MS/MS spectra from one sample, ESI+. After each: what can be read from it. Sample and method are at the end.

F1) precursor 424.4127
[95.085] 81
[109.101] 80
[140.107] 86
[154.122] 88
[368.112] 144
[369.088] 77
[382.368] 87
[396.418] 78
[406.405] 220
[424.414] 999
Low-mass fragments fit 154.122 C9H16NO+, 140.107 C8H14NO+, 109.101 C8H13+, 95.085 C7H11+. No formula scored well. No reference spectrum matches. Retention time: 2778 s.

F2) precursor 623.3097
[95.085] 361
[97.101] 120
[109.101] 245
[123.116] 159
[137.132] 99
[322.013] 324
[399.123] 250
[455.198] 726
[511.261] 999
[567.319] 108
Low-mass fragments fit 137.132 C10H17+, 123.116 C9H15+, 109.101 C8H13+, 97.101 C7H13+, 95.085 C7H11+. No formula scored well. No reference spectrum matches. Retention time: 2785 s.

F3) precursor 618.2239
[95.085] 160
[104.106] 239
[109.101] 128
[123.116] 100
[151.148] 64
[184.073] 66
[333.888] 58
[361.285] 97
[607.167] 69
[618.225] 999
Low-mass fragments fit 151.148 C11H19+, 123.116 C9H15+, 109.101 C8H13+, 104.106 C5H14NO+, 95.085 C7H11+. Possible markers: 104.106 (choline). No formula scored well. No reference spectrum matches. Retention time: 2786 s.

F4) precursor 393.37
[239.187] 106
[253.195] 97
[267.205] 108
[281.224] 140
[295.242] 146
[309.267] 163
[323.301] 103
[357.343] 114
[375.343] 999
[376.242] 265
No formula scored well. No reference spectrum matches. Retention time: 2792 s.

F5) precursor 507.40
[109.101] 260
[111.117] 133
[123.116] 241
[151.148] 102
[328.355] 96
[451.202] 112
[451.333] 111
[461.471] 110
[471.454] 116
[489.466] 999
Low-mass fragments fit 151.148 C11H19+, 123.116 C9H15+, 111.117 C8H15+, 109.101 C8H13+. No formula scored well. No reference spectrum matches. Retention time: 2813 s.

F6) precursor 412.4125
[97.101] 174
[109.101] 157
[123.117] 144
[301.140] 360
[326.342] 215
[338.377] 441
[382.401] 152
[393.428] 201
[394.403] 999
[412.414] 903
Low-mass fragments fit 123.117 C9H15+, 109.101 C8H13+, 97.101 C7H13+. No formula scored well. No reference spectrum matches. Retention time: 2820 s.

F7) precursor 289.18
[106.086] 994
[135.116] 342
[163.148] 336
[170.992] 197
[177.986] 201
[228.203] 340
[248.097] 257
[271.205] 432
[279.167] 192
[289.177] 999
Low-mass fragments fit 163.148 C12H19+, 135.116 C10H15+. No formula scored well. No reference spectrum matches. Retention time: 2828 s.

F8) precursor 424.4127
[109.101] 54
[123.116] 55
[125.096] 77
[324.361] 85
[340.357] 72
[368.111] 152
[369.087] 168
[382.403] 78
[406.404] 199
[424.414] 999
Low-mass fragments fit 125.096 C8H13O+, 123.116 C9H15+, 109.101 C8H13+. No formula scored well. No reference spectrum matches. Retention time: 2845 s.

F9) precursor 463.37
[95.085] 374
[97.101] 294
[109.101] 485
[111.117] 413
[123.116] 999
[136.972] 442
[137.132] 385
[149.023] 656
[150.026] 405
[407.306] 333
Low-mass fragments fit 137.132 C10H17+, 123.116 C9H15+, 111.117 C8H15+, 109.101 C8H13+, 97.101 C7H13+, 95.085 C7H11+. No formula scored well. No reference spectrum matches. Retention time: 2858 s.

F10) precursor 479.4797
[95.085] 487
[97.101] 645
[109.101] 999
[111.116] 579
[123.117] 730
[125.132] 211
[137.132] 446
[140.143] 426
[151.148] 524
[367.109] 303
Low-mass fragments fit 151.148 C11H19+, 140.143 C9H18N+, 137.132 C10H17+, 125.132 C9H17+, 123.117 C9H15+, 111.116 C8H15+, 109.101 C8H13+, 97.101 C7H13+, 95.085 C7H11+. No formula scored well. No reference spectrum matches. Retention time: 2859 s.

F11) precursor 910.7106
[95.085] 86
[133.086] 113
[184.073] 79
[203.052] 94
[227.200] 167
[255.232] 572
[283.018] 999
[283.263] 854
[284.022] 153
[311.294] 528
Low-mass fragments fit 133.086 C6H13O3+, 95.085 C7H11+. No formula scored well. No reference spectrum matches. Retention time: 2865 s.

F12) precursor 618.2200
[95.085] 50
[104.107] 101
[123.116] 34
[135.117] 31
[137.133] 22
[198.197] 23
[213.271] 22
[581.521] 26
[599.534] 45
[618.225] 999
Low-mass fragments fit 135.117 C10H15+, 123.116 C9H15+, 104.107 C5H14NO+, 95.085 C7H11+. Possible markers: 104.107 (choline). No formula scored well. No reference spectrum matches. Retention time: 2871 s.

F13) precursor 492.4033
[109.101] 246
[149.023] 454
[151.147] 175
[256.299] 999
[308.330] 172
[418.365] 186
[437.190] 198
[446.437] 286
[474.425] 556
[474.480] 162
Low-mass fragments fit 151.147 C11H19+, 109.101 C8H13+. No formula scored well. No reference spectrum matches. Retention time: 2877 s.

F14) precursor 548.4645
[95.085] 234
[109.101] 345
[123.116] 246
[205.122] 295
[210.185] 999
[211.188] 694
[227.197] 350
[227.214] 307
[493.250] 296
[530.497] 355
Low-mass fragments fit 123.116 C9H15+, 109.101 C8H13+, 95.085 C7H11+. No formula scored well. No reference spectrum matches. Retention time: 2881 s.

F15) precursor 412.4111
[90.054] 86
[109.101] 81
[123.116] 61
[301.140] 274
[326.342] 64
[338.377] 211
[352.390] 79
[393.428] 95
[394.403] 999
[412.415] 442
Low-mass fragments fit 123.116 C9H15+, 109.101 C8H13+, 90.054 C3H8NO2+. No formula scored well. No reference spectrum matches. Retention time: 2884 s.

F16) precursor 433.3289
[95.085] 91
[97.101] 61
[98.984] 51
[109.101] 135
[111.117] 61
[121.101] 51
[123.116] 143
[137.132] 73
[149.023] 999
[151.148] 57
Low-mass fragments fit 151.148 C11H19+, 137.132 C10H17+, 123.116 C9H15+, 121.101 C9H13+, 111.117 C8H15+, 109.101 C8H13+, 97.101 C7H13+, 95.085 C7H11+. No formula scored well. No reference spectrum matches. Retention time: 2892 s.

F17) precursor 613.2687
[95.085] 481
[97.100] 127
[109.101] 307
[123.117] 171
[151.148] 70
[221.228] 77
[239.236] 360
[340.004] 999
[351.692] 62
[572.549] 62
Low-mass fragments fit 151.148 C11H19+, 123.117 C9H15+, 109.101 C8H13+, 97.100 C7H13+, 95.085 C7H11+. No formula scored well. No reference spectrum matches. Retention time: 2902 s.

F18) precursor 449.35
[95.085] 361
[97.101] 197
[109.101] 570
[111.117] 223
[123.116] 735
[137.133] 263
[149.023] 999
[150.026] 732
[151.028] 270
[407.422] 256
Low-mass fragments fit 137.133 C10H17+, 123.116 C9H15+, 111.117 C8H15+, 109.101 C8H13+, 97.101 C7H13+, 95.085 C7H11+. No formula scored well. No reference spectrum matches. Retention time: 2903 s.

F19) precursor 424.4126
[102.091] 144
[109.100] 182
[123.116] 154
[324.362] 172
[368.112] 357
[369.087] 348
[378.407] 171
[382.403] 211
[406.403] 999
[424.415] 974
Low-mass fragments fit 123.116 C9H15+, 109.100 C8H13+, 102.091 C5H12NO+. No formula scored well. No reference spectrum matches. Retention time: 2910 s.

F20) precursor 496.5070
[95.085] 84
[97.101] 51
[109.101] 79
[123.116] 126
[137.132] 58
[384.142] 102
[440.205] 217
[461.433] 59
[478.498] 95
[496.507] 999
Low-mass fragments fit 137.132 C10H17+, 123.116 C9H15+, 109.101 C8H13+, 97.101 C7H13+, 95.085 C7H11+. No formula scored well. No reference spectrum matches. Retention time: 2922 s.

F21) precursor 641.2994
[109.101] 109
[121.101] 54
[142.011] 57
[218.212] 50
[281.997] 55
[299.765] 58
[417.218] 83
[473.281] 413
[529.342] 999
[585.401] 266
Low-mass fragments fit 121.101 C9H13+, 109.101 C8H13+. No formula scored well. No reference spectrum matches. Retention time: 2935 s.

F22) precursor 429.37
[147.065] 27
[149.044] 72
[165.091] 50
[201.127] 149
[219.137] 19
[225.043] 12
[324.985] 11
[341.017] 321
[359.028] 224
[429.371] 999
Likely siloxane background ion. Retention time: 2944 s.

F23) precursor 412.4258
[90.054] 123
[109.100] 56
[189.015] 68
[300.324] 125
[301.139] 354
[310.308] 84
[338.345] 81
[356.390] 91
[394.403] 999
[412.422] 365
Low-mass fragments fit 109.100 C8H13+, 90.054 C3H8NO2+. No formula scored well. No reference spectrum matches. Retention time: 2947 s.

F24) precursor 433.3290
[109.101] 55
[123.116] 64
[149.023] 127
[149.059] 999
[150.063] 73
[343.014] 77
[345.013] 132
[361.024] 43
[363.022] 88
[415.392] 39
Low-mass fragments fit 123.116 C9H15+, 109.101 C8H13+. No formula scored well. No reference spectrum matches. Retention time: 2955 s.

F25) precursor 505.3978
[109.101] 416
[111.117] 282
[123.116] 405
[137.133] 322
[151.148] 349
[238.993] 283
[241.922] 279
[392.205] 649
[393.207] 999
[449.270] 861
Low-mass fragments fit 151.148 C11H19+, 137.133 C10H17+, 123.116 C9H15+, 111.117 C8H15+, 109.101 C8H13+. No formula scored well. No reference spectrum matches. Retention time: 2976 s.

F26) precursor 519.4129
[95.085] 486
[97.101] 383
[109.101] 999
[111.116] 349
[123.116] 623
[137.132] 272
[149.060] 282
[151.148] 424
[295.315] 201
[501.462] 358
Low-mass fragments fit 151.148 C11H19+, 137.132 C10H17+, 123.116 C9H15+, 111.116 C8H15+, 109.101 C8H13+, 97.101 C7H13+, 95.085 C7H11+. No formula scored well. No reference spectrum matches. Retention time: 2990 s.

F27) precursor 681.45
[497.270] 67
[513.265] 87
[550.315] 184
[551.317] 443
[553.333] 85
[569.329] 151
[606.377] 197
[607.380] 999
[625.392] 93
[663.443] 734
No formula scored well. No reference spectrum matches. Retention time: 2998 s.

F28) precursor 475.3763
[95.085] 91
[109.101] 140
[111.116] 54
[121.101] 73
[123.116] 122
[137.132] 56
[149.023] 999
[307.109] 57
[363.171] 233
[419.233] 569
Low-mass fragments fit 137.132 C10H17+, 123.116 C9H15+, 121.101 C9H13+, 111.116 C8H15+, 109.101 C8H13+, 95.085 C7H11+. No formula scored well. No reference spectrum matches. Retention time: 2999 s.

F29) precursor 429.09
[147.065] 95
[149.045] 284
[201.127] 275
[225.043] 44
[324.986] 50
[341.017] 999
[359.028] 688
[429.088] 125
Likely siloxane background ion. Retention time: 3006 s.

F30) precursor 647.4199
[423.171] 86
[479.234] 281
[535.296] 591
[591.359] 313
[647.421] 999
No formula scored well. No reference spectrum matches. Retention time: 3007 s.

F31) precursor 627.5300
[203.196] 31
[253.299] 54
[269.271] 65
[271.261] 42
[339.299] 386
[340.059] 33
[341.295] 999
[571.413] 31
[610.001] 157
No formula scored well. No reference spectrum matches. Retention time: 3033 s.

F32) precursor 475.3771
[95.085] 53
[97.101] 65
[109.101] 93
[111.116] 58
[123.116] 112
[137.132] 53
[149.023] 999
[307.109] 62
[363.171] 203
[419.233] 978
Low-mass fragments fit 137.132 C10H17+, 123.116 C9H15+, 111.116 C8H15+, 109.101 C8H13+, 97.101 C7H13+, 95.085 C7H11+. No formula scored well. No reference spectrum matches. Retention time: 3061 s.

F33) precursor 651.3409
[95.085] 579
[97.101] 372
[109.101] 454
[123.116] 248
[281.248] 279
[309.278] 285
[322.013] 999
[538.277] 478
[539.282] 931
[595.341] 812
Low-mass fragments fit 123.116 C9H15+, 109.101 C8H13+, 97.101 C7H13+, 95.085 C7H11+. No formula scored well. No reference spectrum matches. Retention time: 3066 s.

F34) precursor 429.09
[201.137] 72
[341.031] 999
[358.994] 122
Likely siloxane background ion. A better scan would help confirm this. Retention time: 3069 s.

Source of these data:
Species: Homo sapiens
Acquired on: LTQ Orbitrap Velos
Study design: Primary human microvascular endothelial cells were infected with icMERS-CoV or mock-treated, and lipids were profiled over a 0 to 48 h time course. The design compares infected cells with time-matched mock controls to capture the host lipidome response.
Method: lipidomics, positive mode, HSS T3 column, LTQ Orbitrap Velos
Time: 12 h
Treatment: mock infection
Material: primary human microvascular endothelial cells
Extract: MPLEx chloroform phase (lipids)
Dataset: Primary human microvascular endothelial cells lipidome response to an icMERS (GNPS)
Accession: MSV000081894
